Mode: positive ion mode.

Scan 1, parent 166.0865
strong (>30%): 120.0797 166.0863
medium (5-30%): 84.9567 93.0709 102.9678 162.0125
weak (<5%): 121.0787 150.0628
Composition C9H12NO2+; not identified further. This scan alone may not settle the call. tR 0.5 min.

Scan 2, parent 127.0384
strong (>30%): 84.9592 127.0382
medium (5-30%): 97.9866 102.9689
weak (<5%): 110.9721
Tentative composition C6H7O3+. This scan alone may not settle the call. tR 0.6 min.

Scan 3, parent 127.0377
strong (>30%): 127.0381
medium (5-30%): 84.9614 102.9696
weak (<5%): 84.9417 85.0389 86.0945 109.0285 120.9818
Likely inorganic or metal-containing ion. (p = 0.80). tR 0.6 min.

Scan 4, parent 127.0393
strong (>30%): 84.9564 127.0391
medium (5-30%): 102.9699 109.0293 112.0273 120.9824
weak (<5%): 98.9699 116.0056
Likely inorganic or metal-containing ion. (p = 0.80). tR 0.6 min.

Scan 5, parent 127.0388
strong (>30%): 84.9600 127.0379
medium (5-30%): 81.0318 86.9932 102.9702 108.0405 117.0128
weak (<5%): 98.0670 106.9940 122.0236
Likely inorganic or metal-containing ion. (p = 0.80). tR 0.7 min.

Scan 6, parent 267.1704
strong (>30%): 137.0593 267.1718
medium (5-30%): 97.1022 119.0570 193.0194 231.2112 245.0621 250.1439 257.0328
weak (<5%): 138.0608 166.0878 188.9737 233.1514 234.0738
Likely formula C14H22N2O3 ([M+H]+, ion C14H23N2O3+). (p = 0.89). tR 1.0 min.
Annotated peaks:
97.1022 C7H13+
137.0593 C8H9O2+
250.1439 C14H20NO3+
267.1718 C14H23N2O3+ precursor
Chance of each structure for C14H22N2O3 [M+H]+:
0.21 COc1cc(CCC(=O)NCCCCN)ccc1O
0.05 6-amino-N-[2-(3,4-dihydroxyphenyl)ethyl]hexanamide, NCCCCCC(=O)NCCc1ccc(O)c(O)c1
0.74 none of these

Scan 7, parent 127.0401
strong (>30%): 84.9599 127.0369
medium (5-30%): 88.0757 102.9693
Likely inorganic or metal-containing ion. This scan alone may not settle the call. (p = 0.60). tR 1.1 min.

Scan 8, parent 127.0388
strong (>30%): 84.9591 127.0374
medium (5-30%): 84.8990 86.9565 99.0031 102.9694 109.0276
Likely inorganic or metal-containing ion. (p = 0.80). tR 1.3 min.

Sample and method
Source: Homo sapiens
Mass spectrometer: impact
Material: feces
Clinical group: healthy
Method: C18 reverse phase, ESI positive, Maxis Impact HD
Time: day 24
Extract: ethanol-water (9:1)
Dataset: Malawi Legume Study
